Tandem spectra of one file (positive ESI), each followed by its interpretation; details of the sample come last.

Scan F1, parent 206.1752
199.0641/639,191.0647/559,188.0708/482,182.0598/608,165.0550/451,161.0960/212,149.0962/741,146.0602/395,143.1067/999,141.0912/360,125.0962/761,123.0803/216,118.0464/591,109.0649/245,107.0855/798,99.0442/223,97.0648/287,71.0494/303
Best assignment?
Ion C10H24NO3+, likely [M+NH4]+ of C10H20O3; structure open. Some main peaks are unassigned, so the spectrum may be mixed. RT = 52 s

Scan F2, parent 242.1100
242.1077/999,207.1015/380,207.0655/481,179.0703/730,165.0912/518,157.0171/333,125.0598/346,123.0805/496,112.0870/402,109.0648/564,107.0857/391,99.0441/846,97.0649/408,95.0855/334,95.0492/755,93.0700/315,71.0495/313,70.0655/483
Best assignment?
Fragments with one fitting formula: 99.0441 C5H7O2+, 71.0495 C4H7O+, 70.0655 C4H8N+. RT = 45 s

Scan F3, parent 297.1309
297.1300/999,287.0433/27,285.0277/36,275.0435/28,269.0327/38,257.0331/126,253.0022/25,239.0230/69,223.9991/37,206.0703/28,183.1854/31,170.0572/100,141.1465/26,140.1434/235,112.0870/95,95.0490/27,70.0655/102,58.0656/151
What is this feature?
Fragments with one fitting formula: 70.0655 C4H8N+, 58.0656 C3H8N+. RT = 51 s

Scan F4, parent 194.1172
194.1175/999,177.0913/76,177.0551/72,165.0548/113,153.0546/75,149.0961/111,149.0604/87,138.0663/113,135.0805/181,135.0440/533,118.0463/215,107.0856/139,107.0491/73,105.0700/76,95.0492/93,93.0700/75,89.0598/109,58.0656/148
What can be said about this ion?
Ion formula probably C11H16NO2+. Estimated probability 0.89. RT = 54 s.
Annotated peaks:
  58.0656 C3H8N+
  93.0700 C7H9+
  95.0492 C6H7O+ (C5H9NO lost)
  105.0700 C8H9+ (C3H7NO2 lost)
  107.0491 C7H7O+ (C4H9NO lost)
  107.0856 C8H11+ (C3H5NO2 lost)
  135.0440 C8H7O2+ (C3H9N lost)
  149.0604 C9H9O2+ (C2H7N lost)
  177.0913 C11H13O2+ (NH3 lost)
  194.1175 C11H16NO2+ precursor

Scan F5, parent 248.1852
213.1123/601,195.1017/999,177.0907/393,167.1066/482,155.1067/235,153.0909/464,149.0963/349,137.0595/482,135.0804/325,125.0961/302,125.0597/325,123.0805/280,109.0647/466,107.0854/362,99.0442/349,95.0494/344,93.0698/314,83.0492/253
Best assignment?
Ion C12H26NO4+, likely [M+NH4]+ of C12H22O4; structure open. This scan alone may not settle the call. Estimated probability 0.80. RT = 51 s.
Annotated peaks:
  83.0492 C5H7O+
  93.0698 C7H9+
  95.0494 C6H7O+
  99.0442 C5H7O2+
  107.0854 C8H11+
  109.0647 C7H9O+
  125.0597 C7H9O2+
  153.0909 C9H13O2+ (C3H13NO2 lost)
  155.1067 C9H15O2+ (C3H11NO2 lost)
  167.1066 C10H15O2+ (C2H11NO2 lost)

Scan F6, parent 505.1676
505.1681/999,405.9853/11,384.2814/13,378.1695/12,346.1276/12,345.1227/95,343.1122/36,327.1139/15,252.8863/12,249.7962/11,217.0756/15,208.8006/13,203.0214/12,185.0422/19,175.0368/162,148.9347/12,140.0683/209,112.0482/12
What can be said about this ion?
Ion formula C23H30NaO11+; adduct and structure open. This scan alone may not settle the call. RT = 52 s

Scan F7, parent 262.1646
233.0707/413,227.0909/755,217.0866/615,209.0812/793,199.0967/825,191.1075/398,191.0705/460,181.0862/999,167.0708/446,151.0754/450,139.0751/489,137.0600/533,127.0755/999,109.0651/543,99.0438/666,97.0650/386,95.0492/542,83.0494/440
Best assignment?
Ion formula probably C12H24NO5+. Estimated probability 0.79. RT = 44 s.
Annotated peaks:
  83.0494 C5H7O+
  95.0492 C6H7O+
  97.0650 C6H9O+
  99.0438 C5H7O2+
  109.0651 C7H9O+
  127.0755 C7H11O2+
  137.0600 C8H9O2+
  139.0751 C8H11O2+
  151.0754 C9H11O2+
  167.0708 C9H11O3+ (C3H13NO2 lost)
  181.0862 C10H13O3+ (C2H11NO2 lost)
  191.1075 C12H15O2+ (H9NO3 lost)
  199.0967 C10H15O4+ (C2H9NO lost)

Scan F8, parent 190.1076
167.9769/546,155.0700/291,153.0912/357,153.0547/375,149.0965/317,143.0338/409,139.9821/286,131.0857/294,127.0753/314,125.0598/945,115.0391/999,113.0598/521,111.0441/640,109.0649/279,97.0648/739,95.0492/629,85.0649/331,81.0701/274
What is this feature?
Ion C8H16NO4+, likely [M+NH4]+ of C8H12O4; structure open. Estimated probability 0.88. RT = 47 s.
Annotated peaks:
  81.0701 C6H9+
  85.0649 C5H9O+
  95.0492 C6H7O+ (C2H9NO3 lost)
  97.0648 C6H9O+ (C2H7NO3 lost)
  109.0649 C7H9O+ (CH7NO3 lost)
  111.0441 C6H7O2+ (C2H9NO2 lost)
  113.0598 C6H9O2+ (C2H7NO2 lost)
  115.0391 C5H7O3+ (C3H9NO lost)
  125.0598 C7H9O2+ (CH7NO2 lost)
  127.0753 C7H11O2+ (CH5NO2 lost)
  155.0700 C8H11O3+ (H2O + NH3 lost)

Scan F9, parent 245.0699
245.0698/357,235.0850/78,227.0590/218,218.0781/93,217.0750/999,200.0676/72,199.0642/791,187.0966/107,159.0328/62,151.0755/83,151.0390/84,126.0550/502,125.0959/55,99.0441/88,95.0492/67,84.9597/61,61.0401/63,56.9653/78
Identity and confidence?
Precursor loses H2O to 227.0590, CO to 217.0750, CH2O2 to 199.0642. Fragments with one fitting formula: 126.0550 C6H8NO2+, 99.0441 C5H7O2+, 95.0492 C6H7O+. Tentative formulas, best first: C8H13N4O3S+ 0.45. RT = 51 s

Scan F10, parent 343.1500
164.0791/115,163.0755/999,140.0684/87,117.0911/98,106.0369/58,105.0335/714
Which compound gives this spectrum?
Tentative formulas, best first: C15H23N2O7+ 0.65. Top candidate: [M+H]+ of C15H22N2O7. Under C15H23N2O7+: assigned ions: 163.0755 C10H11O2+, 117.0911 C6H13O2+, 105.0335 C7H5O+. RT = 45 s

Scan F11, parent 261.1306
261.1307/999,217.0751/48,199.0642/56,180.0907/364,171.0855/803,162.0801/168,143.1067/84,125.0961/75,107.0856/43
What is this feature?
Ion formula C10H22NaO6+; adduct and structure open. This ion alone may not settle the call. RT = 53 s

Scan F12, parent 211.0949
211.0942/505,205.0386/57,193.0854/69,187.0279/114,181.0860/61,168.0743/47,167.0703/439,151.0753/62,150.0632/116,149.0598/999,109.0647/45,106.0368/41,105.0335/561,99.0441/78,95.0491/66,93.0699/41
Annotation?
Ion formula probably C9H16NaO4+. This spectrum alone may not be enough to confirm it. RT = 41 s

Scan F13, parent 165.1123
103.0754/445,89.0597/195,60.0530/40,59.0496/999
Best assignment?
[M+H]+ of C7H16O4, probably Triethylene glycol monomethyl ether, COCCOCCOCCO. Likely class: Organooxygen compounds. Estimated probability 0.73. RT = 43 s.
Structure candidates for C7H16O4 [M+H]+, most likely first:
  Triethylene glycol monomethyl ether, COCCOCCOCCO: 0.73
  none of these: 0.27
Annotated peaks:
  59.0496 C3H7O+
  89.0597 C4H9O2+ (C3H8O2 lost)
  103.0754 C5H11O2+ (*CCOCCOC)

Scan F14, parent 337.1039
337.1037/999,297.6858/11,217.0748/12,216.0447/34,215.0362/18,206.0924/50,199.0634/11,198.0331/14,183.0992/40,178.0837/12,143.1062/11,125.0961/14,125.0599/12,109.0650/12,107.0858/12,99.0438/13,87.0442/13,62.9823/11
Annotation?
Ion formula probably C18H18NaO5+. RT = 52 s

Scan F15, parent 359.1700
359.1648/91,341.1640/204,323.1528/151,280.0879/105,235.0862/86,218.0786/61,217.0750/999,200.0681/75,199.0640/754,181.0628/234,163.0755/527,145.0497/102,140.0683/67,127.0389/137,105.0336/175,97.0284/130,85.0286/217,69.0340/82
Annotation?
Fragments with one fitting formula: 97.0284 C5H5O2+, 85.0286 C4H5O2+, 69.0340 C4H5O+. RT = 54 s

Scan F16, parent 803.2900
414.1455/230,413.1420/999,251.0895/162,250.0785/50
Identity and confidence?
Ion C34H52NaO20+, likely [2M+Na]+ of C17H26O10; structure open. This ion alone may not settle the call. Estimated probability 0.81. RT = 47 s.
Annotated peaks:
  251.0895 C11H16NaO5+

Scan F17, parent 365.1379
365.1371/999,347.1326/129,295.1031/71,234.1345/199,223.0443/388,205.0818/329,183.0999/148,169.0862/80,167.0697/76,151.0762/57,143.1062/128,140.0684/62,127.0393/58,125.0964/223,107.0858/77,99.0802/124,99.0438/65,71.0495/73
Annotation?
Ion formula probably C20H22NaO5+. This scan alone may not settle the call. Estimated probability 0.57. RT = 54 s.
Annotated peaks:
  71.0495 C4H7O+
  99.0438 C5H7O2+
  99.0802 C6H11O+
  107.0858 C8H11+
  127.0393 C6H7O3+
  143.1062 C8H15O2+
  151.0762 C9H11O2+
  167.0697 C9H11O3+
  169.0862 C9H13O3+
  183.0999 C8H16NaO3+
  365.1371 C20H22NaO5+ precursor

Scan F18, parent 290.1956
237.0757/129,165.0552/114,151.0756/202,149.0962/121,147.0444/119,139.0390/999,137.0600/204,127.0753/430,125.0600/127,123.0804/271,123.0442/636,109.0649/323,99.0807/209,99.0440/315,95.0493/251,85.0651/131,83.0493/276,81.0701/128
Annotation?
Ion formula probably C14H28NO5+. This scan alone may not settle the call. Estimated probability 0.77. RT = 44 s.
Annotated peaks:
  81.0701 C6H9+
  83.0493 C5H7O+
  85.0651 C5H9O+
  95.0493 C6H7O+
  99.0440 C5H7O2+
  99.0807 C6H11O+
  109.0649 C7H9O+
  123.0442 C7H7O2+
  125.0600 C7H9O2+
  127.0753 C7H11O2+
  137.0600 C8H9O2+
  139.0390 C7H7O3+
  147.0444 C9H7O2+
  151.0756 C9H11O2+

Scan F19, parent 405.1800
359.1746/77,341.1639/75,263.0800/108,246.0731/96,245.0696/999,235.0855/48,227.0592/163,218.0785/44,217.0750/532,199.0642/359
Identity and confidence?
Tentative formulas, best first: C16H29N4O6S+ 0.29. RT = 53 s

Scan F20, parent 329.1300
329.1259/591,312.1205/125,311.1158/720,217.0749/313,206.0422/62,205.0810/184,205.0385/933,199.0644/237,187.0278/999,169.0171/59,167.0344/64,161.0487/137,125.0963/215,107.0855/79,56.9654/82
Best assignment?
Fragments with one fitting formula: 107.0855 C8H11+. RT = 53 s

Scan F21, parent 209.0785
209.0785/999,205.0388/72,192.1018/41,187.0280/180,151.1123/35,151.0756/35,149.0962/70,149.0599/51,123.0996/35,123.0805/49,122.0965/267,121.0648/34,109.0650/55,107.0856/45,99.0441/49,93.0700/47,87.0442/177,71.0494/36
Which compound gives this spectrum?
Ion formula C9H14NaO4+; adduct and structure open. This ion alone may not settle the call. RT = 43 s

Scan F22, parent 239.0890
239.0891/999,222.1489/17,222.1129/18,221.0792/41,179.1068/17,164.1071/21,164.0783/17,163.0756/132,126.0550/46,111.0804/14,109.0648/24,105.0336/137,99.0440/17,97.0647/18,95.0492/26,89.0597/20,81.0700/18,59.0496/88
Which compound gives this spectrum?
Ion formula probably C10H16NaO5+. This scan alone may not settle the call. Estimated probability 0.80. RT = 43 s.
Annotated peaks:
  59.0496 C3H7O+
  81.0700 C6H9+
  89.0597 C4H9O2+
  95.0492 C6H7O+
  97.0647 C6H9O+
  99.0440 C5H7O2+
  105.0336 C7H5O+
  109.0648 C7H9O+
  111.0804 C7H11O+
  163.0756 C10H11O2+ (H5NaO3 lost)
  221.0792 C10H14NaO4+ (H2O lost)
  239.0891 C10H16NaO5+ precursor

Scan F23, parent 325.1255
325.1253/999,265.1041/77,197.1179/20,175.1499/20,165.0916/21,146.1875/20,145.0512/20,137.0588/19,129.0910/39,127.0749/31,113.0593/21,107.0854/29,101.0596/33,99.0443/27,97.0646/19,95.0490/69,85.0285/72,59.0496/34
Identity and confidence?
Precursor loses C2H4O2 to 265.1041. Fragments with one fitting formula: 165.0916 C10H13O2+, 129.0910 C7H13O2+, 107.0854 C8H11+, 99.0443 C5H7O2+, 85.0285 C4H5O2+, 59.0496 C3H7O+. RT = 49 s

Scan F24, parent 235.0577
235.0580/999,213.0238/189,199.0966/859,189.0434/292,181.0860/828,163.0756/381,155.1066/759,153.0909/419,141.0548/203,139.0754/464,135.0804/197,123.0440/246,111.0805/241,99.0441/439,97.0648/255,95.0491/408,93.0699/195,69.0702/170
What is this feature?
Ion formula C10H12NaO5+; adduct and structure open. This ion alone may not settle the call. RT = 46 s

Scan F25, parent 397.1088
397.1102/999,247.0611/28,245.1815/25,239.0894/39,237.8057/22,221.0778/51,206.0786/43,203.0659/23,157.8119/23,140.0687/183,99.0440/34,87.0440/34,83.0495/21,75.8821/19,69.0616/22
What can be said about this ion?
Ion formula probably C16H22NaO10+. This scan alone may not settle the call. RT = 41 s

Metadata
Organism or sample type: Homo sapiens
Mass spectrometer: Q Exactive
Material: oral cavity swab
Extract: ethanol-water (9:1)
Method: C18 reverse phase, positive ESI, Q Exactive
Time: day 7
Tags: SEED, untargeted metabolomics, fecal
